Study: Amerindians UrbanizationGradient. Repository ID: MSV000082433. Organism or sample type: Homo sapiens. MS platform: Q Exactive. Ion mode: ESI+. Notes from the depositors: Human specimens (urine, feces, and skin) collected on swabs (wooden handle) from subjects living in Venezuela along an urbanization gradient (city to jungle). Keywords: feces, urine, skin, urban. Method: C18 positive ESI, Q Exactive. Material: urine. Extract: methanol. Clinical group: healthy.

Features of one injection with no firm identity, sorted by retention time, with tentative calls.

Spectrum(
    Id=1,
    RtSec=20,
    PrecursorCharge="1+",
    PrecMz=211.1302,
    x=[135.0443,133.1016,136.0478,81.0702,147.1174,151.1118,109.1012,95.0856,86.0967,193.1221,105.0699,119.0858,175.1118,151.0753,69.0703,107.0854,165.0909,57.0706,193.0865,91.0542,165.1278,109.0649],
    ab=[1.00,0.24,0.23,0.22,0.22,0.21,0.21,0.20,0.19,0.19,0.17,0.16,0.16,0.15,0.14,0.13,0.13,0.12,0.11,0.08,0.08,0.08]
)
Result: By mass alone: 86.0967 C5H12N+, 69.0703 C5H9+, 57.0706 C4H9+. Commonly read as 86.0967 (leucine or isoleucine immonium), though other structures fit. Formula: undetermined. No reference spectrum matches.

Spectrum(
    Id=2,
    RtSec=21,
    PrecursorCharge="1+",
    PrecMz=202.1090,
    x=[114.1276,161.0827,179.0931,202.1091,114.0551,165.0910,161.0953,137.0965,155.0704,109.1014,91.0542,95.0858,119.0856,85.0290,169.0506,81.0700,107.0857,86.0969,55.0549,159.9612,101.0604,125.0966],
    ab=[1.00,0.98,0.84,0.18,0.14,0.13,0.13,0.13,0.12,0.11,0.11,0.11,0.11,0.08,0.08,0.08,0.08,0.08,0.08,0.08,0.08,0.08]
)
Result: Composition C10H12N5+; not identified further. This scan alone may not settle the call. Much of the strong signal is not assigned to this ion.

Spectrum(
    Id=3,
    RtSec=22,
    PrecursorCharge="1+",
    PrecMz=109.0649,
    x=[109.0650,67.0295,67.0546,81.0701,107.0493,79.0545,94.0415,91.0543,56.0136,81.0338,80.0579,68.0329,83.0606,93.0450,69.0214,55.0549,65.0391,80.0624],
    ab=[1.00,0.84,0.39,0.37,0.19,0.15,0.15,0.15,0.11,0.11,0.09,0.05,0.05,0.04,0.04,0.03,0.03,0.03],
    label=["C7H9O+ precursor","","C5H7+ (C2H2O lost)","C6H9+ (CO lost)","","C6H7+ (CH2O lost)","C6H6O+•","C7H7+ (H2O lost)","","C5H5O+ (C2H4 lost)","","","","","","C4H7+ (C3H2O lost)","C5H5+ (C2H4O lost)",""]
)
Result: Composition C7H9O+; not identified further. May be an in-source fragment.

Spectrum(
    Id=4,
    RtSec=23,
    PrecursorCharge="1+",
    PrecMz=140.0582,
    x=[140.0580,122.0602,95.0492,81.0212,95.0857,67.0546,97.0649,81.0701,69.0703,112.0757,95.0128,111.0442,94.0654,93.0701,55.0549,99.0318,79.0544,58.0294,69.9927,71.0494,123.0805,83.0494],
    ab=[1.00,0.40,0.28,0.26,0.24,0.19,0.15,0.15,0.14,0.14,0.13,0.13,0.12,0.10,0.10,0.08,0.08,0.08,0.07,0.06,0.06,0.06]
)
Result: By mass alone: 95.0128 C5H3O2+, 94.0654 C6H8N+, 83.0494 C5H7O+, 79.0544 C6H7+, 71.0494 C4H7O+, 67.0546 C5H7+. Formula: undetermined. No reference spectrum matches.

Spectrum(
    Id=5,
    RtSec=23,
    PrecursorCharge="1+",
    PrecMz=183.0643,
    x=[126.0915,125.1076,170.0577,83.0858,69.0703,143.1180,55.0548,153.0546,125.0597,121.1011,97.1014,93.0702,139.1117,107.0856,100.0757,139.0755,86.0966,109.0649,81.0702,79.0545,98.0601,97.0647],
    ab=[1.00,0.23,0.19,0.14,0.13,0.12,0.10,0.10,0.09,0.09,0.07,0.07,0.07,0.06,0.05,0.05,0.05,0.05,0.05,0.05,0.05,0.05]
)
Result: Ion formula probably C9H11O4+. This scan alone may not settle the call. Much of the strong signal is not assigned to this ion.

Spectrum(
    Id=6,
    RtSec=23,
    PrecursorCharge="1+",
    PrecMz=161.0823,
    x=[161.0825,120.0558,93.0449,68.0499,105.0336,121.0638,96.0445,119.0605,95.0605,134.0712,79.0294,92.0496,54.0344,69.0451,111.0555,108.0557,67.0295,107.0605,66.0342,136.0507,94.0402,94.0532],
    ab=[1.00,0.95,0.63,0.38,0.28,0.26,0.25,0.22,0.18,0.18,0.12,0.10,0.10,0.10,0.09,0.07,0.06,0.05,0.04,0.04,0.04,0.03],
    label=["C8H9N4+ precursor","C6H6N3+ (C2H3N lost)","C5H5N2+ (C3H4N2 lost)","C4H6N+ (C4H3N3 lost)","","C6H7N3+•","","C7H7N2+ (CH2N2 lost)","C5H7N2+ (C3H2N2 lost)","C7H8N3+ (HCN lost)","C4H3N2+ (C4H6N2 lost)","C6H6N+ (C2H3N3 lost)","C3H4N+ (C5H5N3 lost)","C3H5N2+ (C5H4N2 lost)","","C5H6N3+ (C3H3N lost)","C3H3N2+ (C5H6N2 lost)","C6H7N2+ (C2H2N2 lost)","C4H4N+ (C4H5N3 lost)","","",""]
)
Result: Ion formula probably C8H9N4+.

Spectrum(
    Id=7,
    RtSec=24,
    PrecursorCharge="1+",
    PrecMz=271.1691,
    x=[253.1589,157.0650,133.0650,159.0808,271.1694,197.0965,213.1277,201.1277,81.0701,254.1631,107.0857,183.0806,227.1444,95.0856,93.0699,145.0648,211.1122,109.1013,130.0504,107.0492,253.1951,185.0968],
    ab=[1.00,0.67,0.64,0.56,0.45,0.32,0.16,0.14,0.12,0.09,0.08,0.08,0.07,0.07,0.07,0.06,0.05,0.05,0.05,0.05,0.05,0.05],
    label=["C18H21O+ (H2O lost)","C11H9O+ (C7H14O lost)","C9H9O+ (C9H14O lost)","C11H11O+ (C7H12O lost)","C18H23O2+ precursor","C14H13O+ (C4H10O lost)","C15H17O+ (C3H6O lost)","C14H17O+ (C4H6O lost)","C6H9+ (C12H14O2 lost)","","C8H11+ (C10H12O2 lost)","C13H11O+ (C5H12O lost)","C16H19O+ (C2H4O lost)","C7H11+ (C11H12O2 lost)","C7H9+ (C11H14O2 lost)","C10H9O+ (C8H14O lost)","C15H15O+ (C3H8O lost)","C8H13+ (C10H10O2 lost)","","C7H7O+ (C11H16O lost)","","C13H13O+ (C5H10O lost)"]
)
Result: [M+H]+ of C18H22O2; probably Estrone, CC12CCC3c4ccc(O)cc4CCC3C1CCC2=O or a near isomer. Likely class: Steroids and steroid derivatives.
Ranked candidates for C18H22O2 [M+H]+: Estrone, CC12CCC3c4ccc(O)cc4CCC3C1CCC2=O: 0.26; CC12CCC(=O)C1C1CCc3cc(O)ccc3C1CC2: 0.05; CC12CCC3c4ccc(O)cc4CCC3C1CC(=O)C2: 0.03; CC12CCC3c4ccc(O)cc4CCC3C1CC1OC12: 0.03; other: 0.63

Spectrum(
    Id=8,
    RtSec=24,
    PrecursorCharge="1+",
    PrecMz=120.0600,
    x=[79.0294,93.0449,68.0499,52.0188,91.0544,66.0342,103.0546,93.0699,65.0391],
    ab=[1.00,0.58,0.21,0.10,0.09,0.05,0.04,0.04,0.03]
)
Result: Formula: undetermined. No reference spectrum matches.

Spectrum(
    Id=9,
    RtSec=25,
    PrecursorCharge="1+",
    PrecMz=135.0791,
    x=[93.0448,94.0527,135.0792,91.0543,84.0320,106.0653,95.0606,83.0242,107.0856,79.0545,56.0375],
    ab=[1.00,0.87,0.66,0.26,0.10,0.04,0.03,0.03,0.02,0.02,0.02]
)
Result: By mass alone: 93.0448 C5H5N2+, 91.0543 C7H7+. Commonly read as 91.0543 (benzyl or tropylium), though other structures fit. Formula: undetermined. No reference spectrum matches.

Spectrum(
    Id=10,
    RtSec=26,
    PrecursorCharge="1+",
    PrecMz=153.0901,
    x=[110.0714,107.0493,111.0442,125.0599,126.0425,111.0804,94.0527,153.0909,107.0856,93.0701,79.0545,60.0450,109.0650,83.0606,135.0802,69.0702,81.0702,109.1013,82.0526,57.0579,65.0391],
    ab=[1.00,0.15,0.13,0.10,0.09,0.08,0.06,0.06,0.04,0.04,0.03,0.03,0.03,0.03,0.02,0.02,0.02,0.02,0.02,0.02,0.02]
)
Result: C9H13O2+; most likely C9H12O2 as [M+H]+. No structure assigned.

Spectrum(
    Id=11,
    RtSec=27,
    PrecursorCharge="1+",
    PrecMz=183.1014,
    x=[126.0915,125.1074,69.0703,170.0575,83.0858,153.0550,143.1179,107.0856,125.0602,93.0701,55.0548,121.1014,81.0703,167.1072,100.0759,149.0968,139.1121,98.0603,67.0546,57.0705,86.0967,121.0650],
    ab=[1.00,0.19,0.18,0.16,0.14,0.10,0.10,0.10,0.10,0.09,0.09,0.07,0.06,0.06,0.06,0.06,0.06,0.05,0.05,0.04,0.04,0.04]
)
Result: Ion formula probably C10H15O3+. This scan alone may not settle the call. Much of the strong signal is not assigned to this ion.

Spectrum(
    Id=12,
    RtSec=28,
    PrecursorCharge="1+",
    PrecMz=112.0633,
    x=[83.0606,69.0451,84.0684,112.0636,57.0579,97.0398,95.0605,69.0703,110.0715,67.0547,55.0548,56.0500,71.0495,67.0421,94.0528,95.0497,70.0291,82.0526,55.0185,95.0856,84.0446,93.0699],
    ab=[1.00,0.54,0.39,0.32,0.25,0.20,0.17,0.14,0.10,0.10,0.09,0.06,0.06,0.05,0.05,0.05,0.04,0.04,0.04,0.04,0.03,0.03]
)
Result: Neutral losses: CO to 84.0684. By mass alone: 97.0398 C4H5N2O+, 95.0605 C5H7N2+, 83.0606 C4H7N2+, 71.0495 C4H7O+, 69.0451 C3H5N2+, 67.0547 C5H7+, 56.0500 C3H6N+, 55.0548 C4H7+. Formula: undetermined. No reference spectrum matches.

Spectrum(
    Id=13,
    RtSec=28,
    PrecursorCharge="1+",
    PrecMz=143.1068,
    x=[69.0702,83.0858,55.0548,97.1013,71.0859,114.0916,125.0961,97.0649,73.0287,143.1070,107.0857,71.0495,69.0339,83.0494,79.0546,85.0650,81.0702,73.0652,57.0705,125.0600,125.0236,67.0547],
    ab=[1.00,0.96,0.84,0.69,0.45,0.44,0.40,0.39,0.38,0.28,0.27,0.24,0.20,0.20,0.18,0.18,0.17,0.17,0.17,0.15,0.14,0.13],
    label=["C5H9+ (C3H6O2 lost)","C6H11+ (C2H4O2 lost)","C4H7+ (C4H8O2 lost)","C7H13+ (CH2O2 lost)","C5H11+ (C3H4O2 lost)","","C8H13O+ (H2O lost)","C6H9O+ (C2H6O lost)","C3H5O2+ (C5H10 lost)","C8H15O2+ precursor","C8H11+ (2 H2O lost)","C4H7O+ (C4H8O lost)","C4H5O+ (C4H10O lost)","C5H7O+ (C3H8O lost)","C6H7+ (C2H8O2 lost)","C5H9O+ (C3H6O lost)","C6H9+ (C2H6O2 lost)","C4H9O+ (C4H6O lost)","C4H9+ (C4H6O2 lost)","","","C5H7+ (C3H8O2 lost)"]
)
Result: C8H15O2+; most likely C8H14O2 as [M+H]+. No structure assigned.
Ranked candidates for C8H14O2 [M+H]+: CCCC1CCCC(=O)O1: 0.10; other: 0.90

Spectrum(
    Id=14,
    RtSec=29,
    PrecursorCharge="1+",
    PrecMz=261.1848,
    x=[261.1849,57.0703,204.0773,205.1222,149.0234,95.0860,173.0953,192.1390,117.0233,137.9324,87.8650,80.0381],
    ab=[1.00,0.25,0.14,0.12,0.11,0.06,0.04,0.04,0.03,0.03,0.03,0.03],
    label=["C17H25O2+ precursor","C4H9+","","C13H17O2+ (C4H8 lost)","","C7H11+ (C10H14O2 lost)","C12H13O+ (C5H12O lost)","","","","",""]
)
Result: Composition C17H25O2+; not identified further. This scan alone may not settle the call.

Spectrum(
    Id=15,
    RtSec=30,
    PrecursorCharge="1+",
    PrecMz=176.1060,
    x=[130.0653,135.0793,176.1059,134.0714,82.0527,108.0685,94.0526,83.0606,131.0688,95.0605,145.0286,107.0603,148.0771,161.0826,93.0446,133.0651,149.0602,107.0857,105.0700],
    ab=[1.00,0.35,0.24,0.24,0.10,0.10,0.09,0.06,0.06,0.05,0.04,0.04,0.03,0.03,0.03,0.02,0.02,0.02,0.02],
    label=["C9H8N+ (C2H6O lost)","","C11H14NO+ precursor","","","","","","","","","","","","","","","",""]
)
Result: Ion formula probably C11H14NO+. This spectrum alone may not be enough to confirm it.

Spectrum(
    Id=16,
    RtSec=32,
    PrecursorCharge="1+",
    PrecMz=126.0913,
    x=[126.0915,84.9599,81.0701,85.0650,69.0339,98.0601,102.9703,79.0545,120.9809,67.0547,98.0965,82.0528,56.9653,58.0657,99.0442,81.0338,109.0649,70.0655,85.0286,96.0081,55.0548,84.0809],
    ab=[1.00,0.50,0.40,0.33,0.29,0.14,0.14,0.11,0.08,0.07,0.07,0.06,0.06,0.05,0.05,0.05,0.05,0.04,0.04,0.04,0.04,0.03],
    label=["C7H12NO+ precursor","","C6H9+ (CH3NO lost)","C5H9O+ (C2H3N lost)","C4H5O+ (C3H7N lost)","C5H8NO+ (C2H4 lost)","","C6H7+ (CH5NO lost)","","C5H7+ (C2H5NO lost)","C6H12N+ (CO lost)","","","C3H8N+ (C4H4O lost)","","C5H5O+ (C2H7N lost)","C7H9O+ (NH3 lost)","C4H8N+ (C3H4O lost)","","","C4H7+ (C3H5NO lost)","C5H10N+ (C2H2O lost)"]
)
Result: Composition C7H12NO+; not identified further.

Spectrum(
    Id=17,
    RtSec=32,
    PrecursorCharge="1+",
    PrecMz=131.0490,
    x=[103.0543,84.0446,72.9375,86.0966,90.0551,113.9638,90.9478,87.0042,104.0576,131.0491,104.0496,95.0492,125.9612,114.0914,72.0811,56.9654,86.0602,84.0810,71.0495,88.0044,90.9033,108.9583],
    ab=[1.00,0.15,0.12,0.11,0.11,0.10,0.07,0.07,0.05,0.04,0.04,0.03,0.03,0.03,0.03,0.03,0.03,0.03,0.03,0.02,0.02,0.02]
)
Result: Neutral losses: CO to 103.0543. By mass alone: 103.0543 C8H7+. Formula: undetermined. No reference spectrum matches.

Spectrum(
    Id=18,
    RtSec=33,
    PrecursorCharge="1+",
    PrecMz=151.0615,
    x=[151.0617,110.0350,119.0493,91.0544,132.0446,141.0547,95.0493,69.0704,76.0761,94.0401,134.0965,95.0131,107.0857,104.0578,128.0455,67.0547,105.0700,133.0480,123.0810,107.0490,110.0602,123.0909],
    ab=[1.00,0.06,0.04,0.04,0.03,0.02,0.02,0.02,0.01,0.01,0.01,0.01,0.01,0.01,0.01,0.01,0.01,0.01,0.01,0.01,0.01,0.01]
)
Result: Composition C6H7N4O+; not identified further.

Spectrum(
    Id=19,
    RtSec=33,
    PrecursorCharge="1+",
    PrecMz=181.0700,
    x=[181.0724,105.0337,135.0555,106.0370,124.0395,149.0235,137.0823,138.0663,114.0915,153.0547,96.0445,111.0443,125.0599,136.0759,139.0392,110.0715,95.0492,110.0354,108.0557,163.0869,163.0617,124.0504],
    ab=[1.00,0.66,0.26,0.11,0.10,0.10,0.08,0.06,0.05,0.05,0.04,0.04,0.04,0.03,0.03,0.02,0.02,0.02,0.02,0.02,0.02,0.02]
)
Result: Ion formula probably C7H9N4O2+.

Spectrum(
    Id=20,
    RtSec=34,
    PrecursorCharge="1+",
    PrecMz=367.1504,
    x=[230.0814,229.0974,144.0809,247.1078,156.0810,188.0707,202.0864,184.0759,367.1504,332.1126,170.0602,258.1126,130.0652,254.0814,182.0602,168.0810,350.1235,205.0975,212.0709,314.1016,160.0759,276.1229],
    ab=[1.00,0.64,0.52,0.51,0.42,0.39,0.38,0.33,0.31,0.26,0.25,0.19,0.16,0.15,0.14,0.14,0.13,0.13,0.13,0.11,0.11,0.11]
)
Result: Neutral losses: NH3 to 350.1235, H2O + NH3 to 332.1126, C6H10O5 to 205.0975. Candidate ion formulas, none certain: C17H23N2O7+ (97% of fragment height). Top candidate: [M+H]+ of C17H22N2O7. If C17H23N2O7+: main product ions: 350.1235 C17H20NO7+, 332.1126 C17H18NO6+, 314.1016 C17H16NO5+, 276.1229 C15H18NO4+, 258.1126 C15H16NO3+, 254.0814 C15H12NO3+, 247.1078 C13H15N2O3+, 230.0814 C13H12NO3+, 229.0974 C13H13N2O2+, 205.0975 C11H13N2O2+, 202.0864 C12H12NO2+, 188.0707 C11H10NO2+, 184.0759 C12H10NO+, 182.0602 C12H8NO+, 170.0602 C11H8NO+, 168.0810 C12H10N+, 160.0759 C10H10NO+, 156.0810 C11H10N+, 144.0809 C10H10N+, 130.0652 C9H8N+. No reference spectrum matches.

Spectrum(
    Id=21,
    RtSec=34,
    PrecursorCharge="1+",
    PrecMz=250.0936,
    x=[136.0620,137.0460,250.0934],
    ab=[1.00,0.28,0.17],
    label=["C5H6N5+ (C5H6O3 lost)","C5H5N4O+ (C5H7NO2 lost)","C10H12N5O3+ precursor"]
)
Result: C10H12N5O3+; most likely C10H11N5O3 as [M+H]+. No structure assigned. This scan alone may not settle the call.
Ranked candidates for C10H11N5O3 [M+H]+: Nc1ncnc2c1ncn2C1OC(CO)C=C1O: 0.09; Nc1ncnc2c1ncn2C1C=C(O)C(CO)O1 (in silico): 0.05; Nc1ncnc2c1ncn2C1OC(CO)C2OC21: 0.03; other: 0.83

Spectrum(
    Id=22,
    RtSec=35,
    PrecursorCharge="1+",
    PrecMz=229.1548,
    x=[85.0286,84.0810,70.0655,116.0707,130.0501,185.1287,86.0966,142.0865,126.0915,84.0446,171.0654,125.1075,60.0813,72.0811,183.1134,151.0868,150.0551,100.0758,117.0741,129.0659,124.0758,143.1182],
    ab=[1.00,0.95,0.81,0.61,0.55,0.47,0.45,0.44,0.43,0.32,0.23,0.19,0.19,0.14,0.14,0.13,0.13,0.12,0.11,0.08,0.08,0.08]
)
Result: Neutral losses: C2H6O to 183.1134. By mass alone: 130.0501 C5H8NO3+, 129.0659 C5H9N2O2+, 125.1075 C7H13N2+, 116.0707 C5H10NO2+, 86.0966 C5H12N+, 85.0286 C4H5O2+, 84.0810 C5H10N+, 84.0446 C4H6NO+, 72.0811 C4H10N+, 70.0655 C4H8N+, 60.0813 C3H10N+. Commonly read as 86.0966 (leucine or isoleucine immonium), 85.0286 (the acylcarnitine marker), 84.0810 (lysine or pipecolate immonium), though other structures fit. Candidate ion formulas, none certain: C11H21N2O3+ (90% of fragment height). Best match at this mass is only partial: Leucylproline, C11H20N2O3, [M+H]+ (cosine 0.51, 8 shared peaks).
